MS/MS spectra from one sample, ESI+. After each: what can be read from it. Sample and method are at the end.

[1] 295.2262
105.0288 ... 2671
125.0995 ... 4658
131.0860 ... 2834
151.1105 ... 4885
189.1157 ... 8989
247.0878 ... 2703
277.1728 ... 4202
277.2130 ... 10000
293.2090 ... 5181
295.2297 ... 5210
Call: Best ion formula, uncertain: C18H31O3+. Retention time: 4.4 min.

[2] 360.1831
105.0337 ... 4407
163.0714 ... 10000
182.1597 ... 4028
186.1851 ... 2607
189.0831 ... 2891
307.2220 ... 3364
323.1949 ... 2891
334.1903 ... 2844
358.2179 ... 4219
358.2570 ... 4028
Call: Best ion formula, uncertain: C20H26NO5+. A better scan would help confirm this. Much of the strong signal is not assigned to this ion. Retention time: 4.2 min.

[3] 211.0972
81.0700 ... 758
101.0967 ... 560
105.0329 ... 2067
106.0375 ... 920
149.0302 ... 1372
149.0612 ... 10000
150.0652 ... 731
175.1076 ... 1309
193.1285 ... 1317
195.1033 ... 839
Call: Likely 2-(2-Hydroxyethoxy)ethyl benzoate, O=C(OCCOCCO)c1ccccc1 (C11H14O4, [M+H]+). Class: Benzene and substituted derivatives. A better scan would help confirm this. Retention time: 4.4 min.
Ranked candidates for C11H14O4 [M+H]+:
2-(2-Hydroxyethoxy)ethyl benzoate, O=C(OCCOCCO)c1ccccc1: 0.77
something else: 0.23
Peak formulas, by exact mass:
81.0700 = C6H9+
105.0329 = C7H5O+ benzoyl
149.0612 = C9H9O2+ (*CCOC(=O)c1ccccc1)

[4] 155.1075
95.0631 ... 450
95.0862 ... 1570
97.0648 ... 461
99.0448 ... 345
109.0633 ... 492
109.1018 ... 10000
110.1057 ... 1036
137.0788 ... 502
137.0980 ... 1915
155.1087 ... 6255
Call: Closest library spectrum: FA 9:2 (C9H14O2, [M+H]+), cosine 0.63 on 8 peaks; too weak to name it. Ranked ion formulas (unconfirmed): C9H15O2+ (score 0.75, explains 47%). Top candidate: [M+H]+ of C9H14O2. If C9H15O2+: fragment formulas: 109.1018 C8H13+, 109.0633 C7H9O+, 97.0648 C6H9O+, 95.0862 C7H11+. Neutral losses: H2O to 137.0980, CH2O2 to 109.1018, C2H4O2 to 95.0862. Retention time: 4.3 min.

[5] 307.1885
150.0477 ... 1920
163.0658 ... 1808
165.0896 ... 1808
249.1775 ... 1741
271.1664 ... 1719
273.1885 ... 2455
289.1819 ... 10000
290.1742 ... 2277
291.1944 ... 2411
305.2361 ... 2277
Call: Best ion formula, uncertain: C18H27O4+. Retention time: 4.8 min.

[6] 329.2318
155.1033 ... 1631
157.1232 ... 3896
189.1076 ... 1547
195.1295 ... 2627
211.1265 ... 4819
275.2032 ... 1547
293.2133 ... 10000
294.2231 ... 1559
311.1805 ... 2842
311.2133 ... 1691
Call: Best ion formula, uncertain: C18H33O5+. Retention time: 4.4 min.
Peak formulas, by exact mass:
157.1232 = C9H17O2+
275.2032 = C18H27O2+
293.2133 = C18H29O3+

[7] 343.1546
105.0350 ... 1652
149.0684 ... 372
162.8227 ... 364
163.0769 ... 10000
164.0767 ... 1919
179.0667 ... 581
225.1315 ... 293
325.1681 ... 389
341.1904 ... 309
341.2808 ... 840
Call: Likely Di(propylene glycol) dibenzoate, CC(COCC(C)OC(=O)c1ccccc1)OC(=O)c1ccccc1 (C20H22O5, [M+H]+). A better scan would help confirm this. Retention time: 4.5 min.
Ranked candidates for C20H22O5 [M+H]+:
Di(propylene glycol) dibenzoate, CC(COCC(C)OC(=O)c1ccccc1)OC(=O)c1ccccc1: 0.74
2-(2-benzoyloxypropoxy)propyl benzoate, CC(COC(=O)c1ccccc1)OCC(C)OC(=O)c1ccccc1: 0.04
something else: 0.22
Peak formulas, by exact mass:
105.0350 = C7H5O+ benzoyl
163.0769 = C10H11O2+ (*CC(C)OC(=O)c1ccccc1)

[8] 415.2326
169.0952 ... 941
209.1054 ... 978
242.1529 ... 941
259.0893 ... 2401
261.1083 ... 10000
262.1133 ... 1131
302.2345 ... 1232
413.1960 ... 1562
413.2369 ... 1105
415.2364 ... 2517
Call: Best ion formula, uncertain: C21H35O8+. Another ion of the same compound would help confirm this. Much of the strong signal is not assigned to this ion. Retention time: 4.3 min.

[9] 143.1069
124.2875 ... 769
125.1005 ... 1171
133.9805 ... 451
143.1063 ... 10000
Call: Ion formula C8H15O2+; adduct and structure open. A better scan would help confirm this. Retention time: 4.4 min.

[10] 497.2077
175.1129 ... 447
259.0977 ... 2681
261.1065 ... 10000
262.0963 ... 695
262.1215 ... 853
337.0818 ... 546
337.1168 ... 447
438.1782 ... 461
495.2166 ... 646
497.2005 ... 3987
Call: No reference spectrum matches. Ranked ion formulas (unconfirmed): C18H33N4O12+ (score 0.08, explains 84%). Retention time: 4.3 min.

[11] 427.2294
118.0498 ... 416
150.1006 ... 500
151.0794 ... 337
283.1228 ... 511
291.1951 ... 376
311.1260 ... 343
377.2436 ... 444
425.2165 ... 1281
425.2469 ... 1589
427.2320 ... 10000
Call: Ion formula C20H36NaO8+; adduct and structure open. Another ion of the same compound would help confirm this. Retention time: 4.2 min.

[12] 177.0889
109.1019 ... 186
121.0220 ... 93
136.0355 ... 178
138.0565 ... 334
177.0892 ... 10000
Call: Ion formula C9H14NaO2+; adduct and structure open. Another ion of the same compound would help confirm this. Retention time: 4.3 min.

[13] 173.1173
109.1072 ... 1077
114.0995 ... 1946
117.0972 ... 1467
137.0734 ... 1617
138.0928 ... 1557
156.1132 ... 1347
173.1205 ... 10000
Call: Best ion formula, uncertain: C9H17O3+. A better scan would help confirm this. Retention time: 4.2 min.

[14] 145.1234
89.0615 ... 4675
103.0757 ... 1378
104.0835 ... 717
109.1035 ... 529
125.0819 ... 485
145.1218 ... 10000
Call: Best ion formula, uncertain: C8H17O2+. A better scan would help confirm this. Retention time: 4.6 min.
Ranked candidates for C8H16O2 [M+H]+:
octanoate, CCCCCCCC(=O)O: 0.24
6-Methylheptanoic acid, CC(C)CCCCC(=O)O: 0.04
something else: 0.72
Peak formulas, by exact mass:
103.0757 = C5H11O2+
145.1218 = C8H17O2+ precursor

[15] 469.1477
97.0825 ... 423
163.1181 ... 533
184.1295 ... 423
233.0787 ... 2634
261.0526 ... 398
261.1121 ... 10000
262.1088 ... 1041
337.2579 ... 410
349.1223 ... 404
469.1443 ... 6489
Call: Best ion formula, uncertain: C23H26NaO9+. Another ion of the same compound would help confirm this. Retention time: 4.6 min.
Peak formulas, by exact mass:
349.1223 = C16H22NaO7+
469.1443 = C23H26NaO9+ precursor

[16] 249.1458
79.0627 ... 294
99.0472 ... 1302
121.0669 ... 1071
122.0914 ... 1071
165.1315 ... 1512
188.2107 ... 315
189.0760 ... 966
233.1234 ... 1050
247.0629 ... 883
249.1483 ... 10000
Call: Ion formula C13H22NaO3+; adduct and structure open. Another ion of the same compound would help confirm this. Retention time: 4.2 min.

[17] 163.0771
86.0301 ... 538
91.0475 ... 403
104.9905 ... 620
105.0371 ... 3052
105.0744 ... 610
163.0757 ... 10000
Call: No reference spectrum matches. Ranked ion formulas (unconfirmed): C7H15O2S+ (score 0.19, explains 54%). Retention time: 4.7 min.

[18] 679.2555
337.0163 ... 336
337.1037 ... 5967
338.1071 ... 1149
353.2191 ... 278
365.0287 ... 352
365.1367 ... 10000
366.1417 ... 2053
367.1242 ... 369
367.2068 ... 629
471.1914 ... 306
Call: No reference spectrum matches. Ranked ion formulas (unconfirmed): C33H43O15+ (score 0.34, explains 95%); C31H44NaO15+ (score 0.11, explains 95%). Retention time: 4.3 min.

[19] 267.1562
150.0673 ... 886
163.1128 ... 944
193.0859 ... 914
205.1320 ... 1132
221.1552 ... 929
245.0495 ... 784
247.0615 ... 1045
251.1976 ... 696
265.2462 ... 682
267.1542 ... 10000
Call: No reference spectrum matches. No confident formula. Retention time: 4.7 min.

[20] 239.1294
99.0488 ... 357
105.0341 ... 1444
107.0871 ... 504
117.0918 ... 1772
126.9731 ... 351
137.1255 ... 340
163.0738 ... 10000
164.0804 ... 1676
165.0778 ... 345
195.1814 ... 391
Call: Likely formula C13H18O4 ([M+H]+, ion C13H19O4+). A better scan would help confirm this. Retention time: 4.5 min.
Ranked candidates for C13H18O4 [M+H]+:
1-(2-hydroxypropoxy)propan-2-yl benzoate, CC(O)COCC(C)OC(=O)c1ccccc1: 0.30
3-(3-hydroxypropoxy)propyl benzoate, O=C(OCCCOCCCO)c1ccccc1: 0.11
2-(2-hydroxypropoxy)propyl benzoate, CC(O)COC(C)COC(=O)c1ccccc1: 0.05
1-(1-hydroxypropan-2-yloxy)propan-2-yl benzoate, CC(CO)OCC(C)OC(=O)c1ccccc1: 0.05
2-(1-hydroxypropan-2-yloxy)propyl benzoate, CC(CO)OC(C)COC(=O)c1ccccc1: 0.03
something else: 0.46
Peak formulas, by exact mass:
105.0341 = C7H5O+
107.0871 = C8H11+
117.0918 = C6H13O2+
163.0738 = C10H11O2+

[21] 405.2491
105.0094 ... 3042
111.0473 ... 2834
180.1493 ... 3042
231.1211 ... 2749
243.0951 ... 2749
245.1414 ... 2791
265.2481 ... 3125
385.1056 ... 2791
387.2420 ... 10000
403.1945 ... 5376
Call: Ion formula C20H37O8+; adduct and structure open. A better scan would help confirm this. Much of the strong signal is not assigned to this ion. Retention time: 4.2 min.

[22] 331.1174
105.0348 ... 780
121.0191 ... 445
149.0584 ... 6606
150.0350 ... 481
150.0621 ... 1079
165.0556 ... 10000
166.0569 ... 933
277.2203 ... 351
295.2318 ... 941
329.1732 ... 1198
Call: Likely formula C18H18O6 ([M+H]+, ion C18H19O6+). A better scan would help confirm this. Retention time: 4.7 min.
Ranked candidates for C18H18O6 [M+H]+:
O=C(OCCOCCOC(=O)c1ccc(O)cc1)c1ccccc1 (in silico): 0.07
O=C(OCCOCCOC(=O)c1ccccc1O)c1ccccc1 (in silico): 0.04
something else: 0.89
Peak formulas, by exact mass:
105.0348 = C7H5O+
149.0584 = C9H9O2+
165.0556 = C9H9O3+

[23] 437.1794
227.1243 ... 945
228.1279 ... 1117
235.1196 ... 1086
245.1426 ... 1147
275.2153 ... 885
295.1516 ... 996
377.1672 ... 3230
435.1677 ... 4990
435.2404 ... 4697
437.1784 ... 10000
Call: Best ion formula, uncertain: C20H30NaO9+. A better scan would help confirm this. Much of the strong signal is not assigned to this ion. Retention time: 4.3 min.

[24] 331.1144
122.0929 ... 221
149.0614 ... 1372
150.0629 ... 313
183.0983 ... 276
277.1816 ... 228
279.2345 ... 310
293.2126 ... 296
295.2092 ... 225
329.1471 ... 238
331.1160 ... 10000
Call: Best ion formula, uncertain: C18H19O6+. A better scan would help confirm this. Retention time: 4.2 min.

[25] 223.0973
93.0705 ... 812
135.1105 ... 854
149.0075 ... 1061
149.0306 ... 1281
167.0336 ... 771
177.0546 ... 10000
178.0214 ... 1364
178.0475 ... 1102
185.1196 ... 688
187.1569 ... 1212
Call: Likely formula C12H14O4 ([M+H]+, ion C12H15O4+). A better scan would help confirm this. Retention time: 4.7 min.
Ranked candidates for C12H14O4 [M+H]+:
Diethyl phthalate, CCOC(=O)c1ccccc1C(=O)OCC: 0.35
something else: 0.65
Peak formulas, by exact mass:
93.0705 = C7H9+
167.0336 = C8H7O4+
177.0546 = C10H9O3+

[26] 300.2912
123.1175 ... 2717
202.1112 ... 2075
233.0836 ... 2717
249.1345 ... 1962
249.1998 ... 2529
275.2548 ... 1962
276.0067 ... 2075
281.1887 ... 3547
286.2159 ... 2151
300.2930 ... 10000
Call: Best ion formula, uncertain: C18H38NO2+. A better scan would help confirm this. Much of the strong signal is not assigned to this ion. Retention time: 4.8 min.

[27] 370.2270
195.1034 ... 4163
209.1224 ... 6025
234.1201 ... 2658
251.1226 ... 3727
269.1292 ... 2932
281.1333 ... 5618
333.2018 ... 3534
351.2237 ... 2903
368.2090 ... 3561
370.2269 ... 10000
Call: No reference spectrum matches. No confident formula. Retention time: 4.3 min.

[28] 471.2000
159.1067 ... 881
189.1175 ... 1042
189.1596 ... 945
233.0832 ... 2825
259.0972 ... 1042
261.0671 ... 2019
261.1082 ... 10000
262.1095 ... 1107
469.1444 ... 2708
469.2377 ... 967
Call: Likely formula C24H32O8 ([M+Na]+, ion C24H32NaO8+). A better scan would help confirm this. Retention time: 4.8 min.
Peak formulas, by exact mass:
233.0832 = C13H13O4+
259.0972 = C15H15O4+
261.1082 = C13H18NaO4+

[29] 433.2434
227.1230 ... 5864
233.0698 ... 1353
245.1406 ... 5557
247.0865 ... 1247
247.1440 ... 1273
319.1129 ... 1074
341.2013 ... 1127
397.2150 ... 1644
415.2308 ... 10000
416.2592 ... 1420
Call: Ion formula C21H37O9+; adduct and structure open. A better scan would help confirm this. Retention time: 4.4 min.

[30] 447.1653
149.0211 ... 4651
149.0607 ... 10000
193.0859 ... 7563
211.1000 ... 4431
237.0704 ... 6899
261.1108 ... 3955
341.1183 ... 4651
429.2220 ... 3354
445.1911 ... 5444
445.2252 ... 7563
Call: Ion formula C23H27O9+; adduct and structure open. A better scan would help confirm this. Much of the strong signal is not assigned to this ion. Retention time: 4.6 min.

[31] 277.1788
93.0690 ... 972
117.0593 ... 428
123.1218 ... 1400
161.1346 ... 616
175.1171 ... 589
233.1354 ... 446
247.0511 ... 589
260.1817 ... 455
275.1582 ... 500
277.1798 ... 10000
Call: Best ion formula, uncertain: C15H26NaO3+. A better scan would help confirm this. Retention time: 4.7 min.

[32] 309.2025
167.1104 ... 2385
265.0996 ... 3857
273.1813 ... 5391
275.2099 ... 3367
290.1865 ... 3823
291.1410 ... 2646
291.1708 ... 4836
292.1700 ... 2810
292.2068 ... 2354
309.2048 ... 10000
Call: Best ion formula, uncertain: C18H29O4+. A better scan would help confirm this. Much of the strong signal is not assigned to this ion. Retention time: 4.6 min.

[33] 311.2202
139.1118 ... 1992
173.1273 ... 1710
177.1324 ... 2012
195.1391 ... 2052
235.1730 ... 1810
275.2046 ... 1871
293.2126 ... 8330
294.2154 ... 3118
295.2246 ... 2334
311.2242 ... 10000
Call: Best ion formula, uncertain: C18H31O4+. Retention time: 4.4 min.

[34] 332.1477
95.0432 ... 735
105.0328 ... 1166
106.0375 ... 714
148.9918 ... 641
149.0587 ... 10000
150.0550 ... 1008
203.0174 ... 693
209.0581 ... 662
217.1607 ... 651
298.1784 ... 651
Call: Best ion formula, uncertain: C18H22NO5+. Retention time: 4.3 min.
Ranked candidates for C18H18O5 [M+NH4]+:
Diethylene glycol dibenzoate, O=C(OCCOCCOC(=O)c1ccccc1)c1ccccc1: 0.17
something else: 0.83
Peak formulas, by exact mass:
105.0328 = C7H5O+
149.0587 = C9H9O2+
150.0550 = C8H8NO2+
217.1607 = C15H21O+

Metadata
Organism or sample type: Homo sapiens
Instrument: maXis
Run details: treatment: decomposition of donor body outdoors; method: reverse phase C18, positive ESI, maXis II; material: skin swab; clinical group: deceased; extract: 80% methanol
Title: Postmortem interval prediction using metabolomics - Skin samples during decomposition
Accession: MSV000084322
